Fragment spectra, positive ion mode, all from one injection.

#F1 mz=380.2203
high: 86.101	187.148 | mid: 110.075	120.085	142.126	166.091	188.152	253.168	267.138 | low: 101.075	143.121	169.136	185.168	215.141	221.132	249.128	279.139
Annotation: Ion formula C19H30N3O5+; adduct and structure open. This scan alone may not settle the call. Observed at 210 s.

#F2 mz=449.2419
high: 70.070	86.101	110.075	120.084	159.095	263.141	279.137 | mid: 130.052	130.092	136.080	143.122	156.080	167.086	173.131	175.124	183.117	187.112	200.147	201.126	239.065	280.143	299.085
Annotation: Tentative composition C22H33N4O6+. Observed at 200 s.
Peaks:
m/z 279.137 C14H19N2O4+
m/z 263.141 C14H19N2O3+
m/z 201.126 C9H17N2O3+
m/z 187.112 C13H15O+
m/z 183.117 C14H15+
m/z 175.124 C11H15N2+
m/z 167.086 C13H11+
m/z 130.052 C5H8NO3+

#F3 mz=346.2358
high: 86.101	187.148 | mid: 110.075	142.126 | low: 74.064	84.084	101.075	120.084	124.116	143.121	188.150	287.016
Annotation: Likely formula C16H31N3O5 ([M+H]+, ion C16H32N3O5+). This scan alone may not settle the call. Observed at 198 s.
Peaks:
m/z 187.148 C14H19+

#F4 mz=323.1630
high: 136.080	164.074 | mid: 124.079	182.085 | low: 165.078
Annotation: Ion formula C16H23N2O5+; adduct and structure open. This scan alone may not settle the call. Much of the strong signal is not assigned to this ion. Observed at 208 s.

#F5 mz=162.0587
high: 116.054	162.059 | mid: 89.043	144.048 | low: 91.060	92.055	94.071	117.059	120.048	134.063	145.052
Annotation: Likely formula C6H11NO2S ([M+H]+, ion C6H12NO2S+). Observed at 202 s.
Peaks:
m/z 162.059 precursor
m/z 144.048 C6H10NOS+ loss of H2O
m/z 120.048 C4H10NOS+ loss of C2H2O
m/z 116.054 C5H10NS+ loss of CH2O2
m/z 92.055 C3H10NS+ loss of C3H2O2
m/z 89.043 C4H9S+ loss of C2H3NO2

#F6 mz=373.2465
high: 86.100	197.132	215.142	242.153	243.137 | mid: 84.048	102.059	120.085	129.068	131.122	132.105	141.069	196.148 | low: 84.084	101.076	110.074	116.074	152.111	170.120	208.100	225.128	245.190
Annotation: Likely formula C17H32N4O5 ([M+H]+, ion C17H33N4O5+). Much of the strong signal is not assigned to this ion. Observed at 203 s.

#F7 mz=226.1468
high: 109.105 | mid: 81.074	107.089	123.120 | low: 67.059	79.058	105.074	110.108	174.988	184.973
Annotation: Tentative composition C12H20NO3+. This scan alone may not settle the call. Much of the strong signal is not assigned to this ion. Observed at 204 s.

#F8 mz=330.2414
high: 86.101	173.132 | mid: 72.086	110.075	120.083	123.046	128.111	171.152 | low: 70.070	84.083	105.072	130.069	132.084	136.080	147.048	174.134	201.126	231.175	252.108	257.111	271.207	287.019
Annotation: Tentative composition C16H32N3O4+. This scan alone may not settle the call. Much of the strong signal is not assigned to this ion. Observed at 198 s.

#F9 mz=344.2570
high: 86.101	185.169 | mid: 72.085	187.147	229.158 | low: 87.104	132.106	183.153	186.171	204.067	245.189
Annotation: Tentative composition C17H34N3O4+. This scan alone may not settle the call. Much of the strong signal is not assigned to this ion. Observed at 207 s.

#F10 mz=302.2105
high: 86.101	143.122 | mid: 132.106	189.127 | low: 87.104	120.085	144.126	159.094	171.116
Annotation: Tentative composition C14H28N3O4+. Much of the strong signal is not assigned to this ion. Observed at 199 s.

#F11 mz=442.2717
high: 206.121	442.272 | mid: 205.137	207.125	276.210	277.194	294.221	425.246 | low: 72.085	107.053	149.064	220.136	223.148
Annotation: Tentative composition C25H36N3O4+. This scan alone may not settle the call. Much of the strong signal is not assigned to this ion. Observed at 202 s.

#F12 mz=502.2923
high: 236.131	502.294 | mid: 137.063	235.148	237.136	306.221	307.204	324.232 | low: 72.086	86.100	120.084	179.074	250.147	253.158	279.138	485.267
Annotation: Tentative composition C27H40N3O6+. Observed at 212 s.
Possible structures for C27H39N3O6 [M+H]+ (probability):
COc1cc(CCC(=O)NCCCN(CCCCN)C(=O)CCc2ccc(O)c(OC)c2)ccc1O (in silico), p=0.09
COc1cc(CCC(=O)NCCCCNCCCNC(=O)CCc2ccc(O)c(OC)c2)ccc1O (in silico), p=0.04
none of these, p=0.87
Peaks:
m/z 502.294 precursor
m/z 485.267 C27H37N2O6+ loss of NH3
m/z 307.204 C17H27N2O3+
m/z 250.147 C14H20NO3+
m/z 235.148 C18H19+

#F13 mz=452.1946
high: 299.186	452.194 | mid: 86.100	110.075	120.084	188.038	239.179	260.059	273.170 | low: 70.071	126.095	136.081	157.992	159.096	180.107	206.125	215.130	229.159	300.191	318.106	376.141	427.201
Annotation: Formula: undetermined. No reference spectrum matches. Observed at 212 s.

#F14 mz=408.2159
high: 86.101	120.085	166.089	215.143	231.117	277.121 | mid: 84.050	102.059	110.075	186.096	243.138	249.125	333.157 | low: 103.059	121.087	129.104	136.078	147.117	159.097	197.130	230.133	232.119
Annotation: Ion formula C20H30N3O6+; adduct and structure open. Much of the strong signal is not assigned to this ion. Observed at 213 s.

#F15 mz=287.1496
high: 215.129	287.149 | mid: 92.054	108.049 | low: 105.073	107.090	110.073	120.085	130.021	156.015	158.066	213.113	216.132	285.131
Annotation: Likely formula C12H24O6 ([M+Na]+, ion C12H24NaO6+). Class: Carboxylic acids and derivatives. This scan alone may not settle the call. Observed at 214 s.
Possible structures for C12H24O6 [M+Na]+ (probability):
3-[2-[2-(2-propoxyethoxy)ethoxy]ethoxy]propanoic acid, CCCOCCOCCOCCOCCC(=O)O, p=0.39
none of these, p=0.61
Peaks:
m/z 287.149 precursor
m/z 215.129 C11H19O4+ loss of CH5NaO2

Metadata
Source: Mus musculus
Instrument: impact
Study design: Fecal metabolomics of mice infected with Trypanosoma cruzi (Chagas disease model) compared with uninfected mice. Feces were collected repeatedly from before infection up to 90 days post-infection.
Sample: infection phase: post; method: LC-MS C18 positive ESI, maXis Impact; time: day 7 post-infection; material: feces; treatment: Trypanosoma cruzi infection (CL+Luc); latitude and longitude as deposited: 32.84 N, 117.26 W; extract: 50% methanol; health: Chagas disease (infected)
